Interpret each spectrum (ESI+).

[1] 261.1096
(243.098, 169) C13H16NaO3+ loss of H2O, (242.148, 30), (200.244, 108)
(195.010, 50), (194.981, 74), (194.946, 60)
(194.903, 71), (194.887, 34), (194.863, 71)
(194.833, 84), (194.788, 71), (168.080, 39)
(151.072, 999) C7H12NaO2+ loss of C6H6O2, (130.882, 39), (120.106, 60)
(120.092, 43), (94.899, 39), (94.889, 44)
(74.980, 33), (71.981, 34), (70.100, 53)
(70.097, 57), (70.091, 35), (60.970, 33)
ID: Tentative composition C13H18NaO4+. tR 160 s.

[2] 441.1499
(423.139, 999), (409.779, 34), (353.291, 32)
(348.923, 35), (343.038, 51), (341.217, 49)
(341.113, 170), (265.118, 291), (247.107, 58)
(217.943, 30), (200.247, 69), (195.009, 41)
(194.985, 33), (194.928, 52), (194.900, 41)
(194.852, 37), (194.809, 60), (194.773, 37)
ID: Losses from the precursor: H2O to 423.139, C6H8O6 to 265.118. Formula candidates: C19H25N2O10+ (score 0.72, explains 41%). The first would be C19H24N2O10 as [M+H]+. Assuming C19H25N2O10+: fragments: 423.139 C19H23N2O9+, 341.113 C18H17N2O5+, 265.118 C13H17N2O4+, 247.107 C13H15N2O3+. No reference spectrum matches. tR 278 s.

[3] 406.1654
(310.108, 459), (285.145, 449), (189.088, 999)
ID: No confident formula. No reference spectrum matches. tR 231 s.

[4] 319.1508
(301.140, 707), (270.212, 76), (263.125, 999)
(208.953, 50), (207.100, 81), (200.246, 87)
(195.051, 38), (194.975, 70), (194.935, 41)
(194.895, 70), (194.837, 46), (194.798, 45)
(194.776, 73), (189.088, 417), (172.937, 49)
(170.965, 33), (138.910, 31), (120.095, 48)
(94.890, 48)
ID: Losses from the precursor: H2O to 301.140. No confident formula. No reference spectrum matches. tR 170 s.

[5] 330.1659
(322.079, 53), (321.951, 50), (320.325, 43)
(312.155, 654) C14H22N3O5+ loss of H2O, (312.107, 171), (283.791, 39)
(279.173, 44), (270.255, 46), (270.239, 45)
(270.212, 114), (261.998, 54), (258.174, 44)
(242.804, 46), (200.935, 41), (200.249, 133)
(195.072, 39), (194.978, 47), (194.900, 92)
(194.824, 100), (194.787, 71), (172.939, 53)
(154.086, 999) C8H12NO2+ loss of C6H12N2O4, (136.970, 43), (120.098, 68)
(108.081, 57) C7H10N+, (102.071, 49), (94.895, 46)
ID: Tentative composition C14H24N3O6+. tR 259 s.

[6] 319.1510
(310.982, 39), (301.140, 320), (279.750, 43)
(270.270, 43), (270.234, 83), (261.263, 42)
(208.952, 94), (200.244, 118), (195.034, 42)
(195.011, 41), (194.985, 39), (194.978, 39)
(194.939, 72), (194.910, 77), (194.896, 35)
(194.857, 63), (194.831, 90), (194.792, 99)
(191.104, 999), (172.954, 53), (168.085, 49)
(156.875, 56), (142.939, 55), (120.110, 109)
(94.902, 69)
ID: Losses from the precursor: H2O to 301.140. No confident formula. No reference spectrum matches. tR 234 s.

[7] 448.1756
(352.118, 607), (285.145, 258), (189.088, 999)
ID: Formula candidates: C21H31NNaO6S+ (score 0.09, explains 94%). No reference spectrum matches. tR 273 s.

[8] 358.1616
(301.140, 127) C16H22NaO4+ loss of C2H3NO, (283.130, 175) C16H20NaO3+ loss of C2H5NO2, (191.104, 999) C10H16NaO2+ loss of C8H9NO3
ID: Tentative composition C18H25NNaO5+. tR 255 s.

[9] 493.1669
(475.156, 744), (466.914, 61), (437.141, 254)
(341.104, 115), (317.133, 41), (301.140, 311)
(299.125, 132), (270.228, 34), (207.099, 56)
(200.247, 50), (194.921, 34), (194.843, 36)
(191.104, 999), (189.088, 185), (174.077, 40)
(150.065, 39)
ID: Losses from the precursor: H2O to 475.156. No confident formula. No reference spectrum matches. tR 238 s.

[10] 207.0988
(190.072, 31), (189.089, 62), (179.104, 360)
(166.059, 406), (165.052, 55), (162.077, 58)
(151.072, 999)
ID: Losses from the precursor: CO to 179.104. Formula candidates: C10H16NaO3+ (score 0.10, explains 59%). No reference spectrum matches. tR 264 s.

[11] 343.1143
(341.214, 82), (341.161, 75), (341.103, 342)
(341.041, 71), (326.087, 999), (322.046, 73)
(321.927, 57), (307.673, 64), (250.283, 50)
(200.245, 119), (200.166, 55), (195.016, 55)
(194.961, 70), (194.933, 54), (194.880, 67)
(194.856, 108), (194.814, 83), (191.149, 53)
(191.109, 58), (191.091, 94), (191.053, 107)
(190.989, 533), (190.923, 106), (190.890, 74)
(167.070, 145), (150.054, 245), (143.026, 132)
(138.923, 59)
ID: Tentative composition C14H19N2O8+. This scan alone may not settle the call. tR 230 s.

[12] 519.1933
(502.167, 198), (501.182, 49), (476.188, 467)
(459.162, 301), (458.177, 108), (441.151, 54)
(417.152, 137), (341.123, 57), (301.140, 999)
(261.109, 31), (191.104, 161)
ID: Losses from the precursor: NH3 to 502.167, HNCO to 476.188. Formula candidates: C23H32N2NaO10+ (score 0.38, explains 85%). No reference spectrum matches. tR 242 s.

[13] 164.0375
(146.027, 410) C5H8NO2S+ loss of H2O, (143.018, 50), (122.027, 999) C3H8NO2S+ loss of C2H2O
(118.032, 67) C4H8NOS+ loss of CH2O2, (94.953, 31), (70.921, 35)
(70.103, 46), (70.098, 42), (70.094, 40)
ID: [M+H]+ of C5H9NO3S; a weak lead is N-acetyl-l-cysteine, CC(=O)NC(CS)C(=O)O or something close to it. Class: Carboxylic acids and derivatives. tR 183 s.
Candidates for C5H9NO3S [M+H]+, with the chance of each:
  N-acetyl-l-cysteine, CC(=O)NC(CS)C(=O)O, p=37%
  something else, p=63%

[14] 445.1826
(429.088, 577), (427.171, 999) C22H28NaO7+ loss of H2O, (353.174, 100) C22H25O4+ loss of H5NaO4
(352.911, 48), (348.918, 48), (343.040, 86)
(341.177, 63), (341.123, 242) C16H21O8+ loss of C6H9Na, (341.017, 112)
(323.159, 357), (322.256, 41), (322.224, 34)
(322.030, 43), (321.916, 35), (270.214, 69)
(200.245, 94), (195.083, 38), (195.005, 85)
(194.926, 87), (194.912, 73), (194.880, 55)
(194.850, 56), (194.826, 85), (194.769, 74)
(172.943, 36), (168.089, 45), (142.952, 42)
(120.104, 65)
ID: Tentative composition C22H30NaO8+. tR 194 s.

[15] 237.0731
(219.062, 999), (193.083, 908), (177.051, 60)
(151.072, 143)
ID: Losses from the precursor: H2O to 219.062, CO2 to 193.083, C3H2O3 to 151.072. Formula candidates: C10H14NaO5+ (score 0.20, explains 74%). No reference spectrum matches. tR 225 s.

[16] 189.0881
(189.088, 76) precursor, (174.065, 52), (172.061, 196) C8H6N5+ loss of NH3
(162.077, 779) C7H8N5+ loss of HCN, (161.057, 116) C6H5N6+ loss of C2H4, (148.074, 277) C7H8N4+•
(147.066, 999) C7H7N4+ loss of CH2N2, (135.066, 445) C6H7N4+ loss of C2H2N2, (134.046, 365) C5H4N5+ loss of C3H5N
(120.055, 124) C6H6N3+ loss of C2H3N3, (108.055, 38)
ID: Ion C8H9N6+, likely [M+H]+ of C8H8N6; structure open. tR 244 s.
Candidates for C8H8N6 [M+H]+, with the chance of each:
  Cc1cn2c(N)nc3nc[nH]c3c2n1 (in silico), p=23%
  something else, p=77%

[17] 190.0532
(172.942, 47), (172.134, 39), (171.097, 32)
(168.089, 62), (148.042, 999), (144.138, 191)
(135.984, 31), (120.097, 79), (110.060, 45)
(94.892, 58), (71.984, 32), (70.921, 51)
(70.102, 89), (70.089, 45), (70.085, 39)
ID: Losses from the precursor: C2H2O to 148.042. Formula candidates: C7H12NO3S+ (score 0.11, explains 32%). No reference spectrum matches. tR 118 s.

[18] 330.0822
(322.245, 100), (322.115, 99), (312.072, 225)
(270.256, 77), (200.243, 199), (197.090, 110)
(195.085, 95), (195.069, 100), (195.007, 82)
(194.926, 115), (194.909, 136), (194.882, 154)
(194.859, 172), (194.808, 167), (194.771, 144)
(154.050, 999) C7H8NO3+ loss of C6H8O6, (143.032, 90), (136.039, 572) C7H6NO2+ loss of C6H10O7
(95.963, 76)
ID: Tentative composition C13H16NO9+. tR 131 s.

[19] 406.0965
(353.176, 80), (343.042, 136), (341.116, 326)
(341.059, 47), (322.252, 62), (322.041, 50) C11H8N5O7+ loss of C3H9NaO
(281.772, 42), (278.929, 43), (274.054, 999) C9H9N5NaO4+ loss of C5H8O4
(213.935, 41), (200.246, 160), (200.163, 47)
(196.930, 39), (195.024, 94) C4H7N2O7+, (195.004, 71)
(194.944, 105), (194.924, 60), (194.888, 74)
(194.826, 87), (194.786, 86), (194.766, 59)
(173.056, 50), (168.123, 46), (168.092, 67)
(143.021, 120) C6H4N2NaO+, (114.092, 32)
ID: [M+Na]+ of C14H17N5O8; a weak lead is S-N6-succinyladenosine, O=C(O)CC(Nc1ncnc2c1ncn2C1OC(CO)C(O)C1O)C(=O)O or something close to it. tR 170 s.
Candidates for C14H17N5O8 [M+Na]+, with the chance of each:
  S-N6-succinyladenosine, O=C(O)CC(Nc1ncnc2c1ncn2C1OC(CO)C(O)C1O)C(=O)O, p=48%
  something else, p=52%

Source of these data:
Organism or sample type: Homo sapiens
Mass spectrometer: LTQ Orbitrap
Method: positive ionization, DDA, LTQ Orbitrap
Material: urine
Treatment: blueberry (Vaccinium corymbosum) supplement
Time: 48 h
Project: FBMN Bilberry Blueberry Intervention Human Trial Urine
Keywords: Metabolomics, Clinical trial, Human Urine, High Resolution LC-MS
